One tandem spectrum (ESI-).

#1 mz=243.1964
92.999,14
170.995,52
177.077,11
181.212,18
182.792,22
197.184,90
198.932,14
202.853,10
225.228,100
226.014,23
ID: Tentative composition C14H27O3-. Some main peaks are unassigned, so the spectrum may be mixed. Retention time: 5167 s. Energy setting: 35.

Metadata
Listed for the study as a whole: Petroselinum crispum, blank sample
MS platform: LTQ-FT (Thermo Fisher Scientific)
This injection: organism: Petroselinum crispum; cultivar: Paramount; treatment: cultivation shelf grown; tissue: root
Study: LC-MS analysis of parsley
Repository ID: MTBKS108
